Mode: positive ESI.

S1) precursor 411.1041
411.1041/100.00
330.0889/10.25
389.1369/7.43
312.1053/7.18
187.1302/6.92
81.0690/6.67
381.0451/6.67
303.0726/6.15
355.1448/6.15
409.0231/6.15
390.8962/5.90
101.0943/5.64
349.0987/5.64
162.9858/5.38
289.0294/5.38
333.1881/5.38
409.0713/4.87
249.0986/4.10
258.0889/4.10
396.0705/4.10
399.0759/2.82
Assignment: Ion formula probably C20H20NaO8+. This scan alone may not settle the call. Observed at 363 s.

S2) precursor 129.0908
129.0907/100.00 [precursor]
111.0813/33.86 [C7H11O+]
97.0656/24.30 [C6H9O+]
97.0516/8.97
120.0428/7.37
111.1114/5.78
109.0441/5.58
115.0721/5.58
98.0661/4.78
79.0558/4.38
Assignment: C7H13O2+; most likely C7H12O2 as [M+H]+. No structure assigned. This scan alone may not settle the call. Observed at 371 s.
Chance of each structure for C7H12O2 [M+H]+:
- 4-methoxycyclohex-3-en-1-ol, COC1=CCC(O)CC1 12%
- 2-methoxycyclohex-2-en-1-ol, COC1=CCCCC1O 7%
- CC1CCC(=O)OC1C 5%
- other 76%

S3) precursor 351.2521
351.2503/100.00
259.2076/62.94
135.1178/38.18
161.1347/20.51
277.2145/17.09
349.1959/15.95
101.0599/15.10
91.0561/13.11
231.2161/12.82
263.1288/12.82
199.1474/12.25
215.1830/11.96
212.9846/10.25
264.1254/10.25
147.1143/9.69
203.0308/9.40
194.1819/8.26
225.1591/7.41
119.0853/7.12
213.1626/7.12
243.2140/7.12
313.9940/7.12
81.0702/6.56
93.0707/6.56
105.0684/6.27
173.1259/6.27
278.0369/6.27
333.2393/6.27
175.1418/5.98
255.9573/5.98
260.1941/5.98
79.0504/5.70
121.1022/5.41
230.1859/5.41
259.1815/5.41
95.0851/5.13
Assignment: Ion formula probably C21H35O4+. Observed at 370 s.

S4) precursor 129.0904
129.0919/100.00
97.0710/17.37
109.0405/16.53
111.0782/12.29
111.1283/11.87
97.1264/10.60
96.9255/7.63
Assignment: C7H13O2+; most likely C7H12O2 as [M+H]+. No structure assigned. Observed at 373 s.

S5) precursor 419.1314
419.1324/100.00 [precursor]
389.0815/33.67 [C19H17O9+]
390.0855/8.39
328.0537/5.81
346.0641/4.90
404.1156/4.90
318.0561/4.64
368.0826/4.26
80.9486/4.13
227.1761/3.87
272.9678/3.87
297.0089/3.74
359.0356/3.49
169.1042/3.23
303.0814/3.23
328.1743/3.10
368.1907/3.10
386.0900/3.10
405.1084/3.10
303.1428/2.97
371.0591/2.97
165.0630/2.84
191.1782/2.84
335.8553/2.71
313.0275/2.58
385.0907/2.58 [C20H17O8+]
357.0580/2.45 [C18H13O8+]
254.1530/2.32
219.1782/2.19
300.0576/2.19
303.0393/2.19
261.0614/2.06 [C10H13O8+]
391.0884/1.81
403.1206/1.81
356.0500/1.68
Assignment: Ion formula probably C21H23O9+. Observed at 379 s.

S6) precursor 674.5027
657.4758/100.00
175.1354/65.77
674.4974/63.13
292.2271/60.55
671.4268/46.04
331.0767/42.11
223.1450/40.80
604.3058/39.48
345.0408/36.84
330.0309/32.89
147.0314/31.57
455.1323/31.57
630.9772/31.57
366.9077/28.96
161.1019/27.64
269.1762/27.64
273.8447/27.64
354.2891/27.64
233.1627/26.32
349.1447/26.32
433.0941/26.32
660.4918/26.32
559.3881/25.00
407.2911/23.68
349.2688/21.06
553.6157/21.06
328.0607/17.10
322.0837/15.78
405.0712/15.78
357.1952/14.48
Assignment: Composition C33H72NO12+; not identified further. This ion alone may not settle the call. Observed at 378 s.

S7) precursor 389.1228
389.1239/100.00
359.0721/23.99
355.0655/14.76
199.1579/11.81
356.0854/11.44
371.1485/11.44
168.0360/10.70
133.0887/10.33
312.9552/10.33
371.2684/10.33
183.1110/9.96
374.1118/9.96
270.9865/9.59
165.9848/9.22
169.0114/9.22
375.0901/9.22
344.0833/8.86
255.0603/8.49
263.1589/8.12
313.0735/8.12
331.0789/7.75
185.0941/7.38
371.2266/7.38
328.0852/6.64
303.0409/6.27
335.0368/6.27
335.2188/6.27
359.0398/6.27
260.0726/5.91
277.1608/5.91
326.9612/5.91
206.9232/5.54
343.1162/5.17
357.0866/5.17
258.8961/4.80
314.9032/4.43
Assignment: Ion formula probably C20H21O8+. This scan alone may not settle the call. Observed at 374 s.

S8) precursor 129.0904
129.0901/100.00 [precursor]
111.0810/62.74 [C7H11O+]
97.0649/53.42 [C6H9O+]
84.0831/12.55
120.0198/11.74
111.1161/7.69
Assignment: Composition C7H13O2+; not identified further. This scan alone may not settle the call. Observed at 372 s.
Chance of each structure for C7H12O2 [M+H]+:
- Methyl (Z)-3-hexenoate, CCC=CCC(=O)OC 21%
- 4-Methoxycyclohexanone, COC1CCC(=O)CC1 4%
- 2-methoxycyclohexanone, COC1CCCCC1=O 4%
- 5-methoxy-4-methylpent-4-en-2-one, COC=C(C)CC(C)=O 3%
- 5-methoxyhex-5-en-2-one, C=C(CCC(C)=O)OC 3%
- other 65%

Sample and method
Sample origin: Citrus sinensis
Mass spectrometer: maXis 4G
Study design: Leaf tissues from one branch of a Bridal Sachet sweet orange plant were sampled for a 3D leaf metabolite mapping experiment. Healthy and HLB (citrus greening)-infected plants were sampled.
Extract: ethanol (100%)
Material: leaf
Title: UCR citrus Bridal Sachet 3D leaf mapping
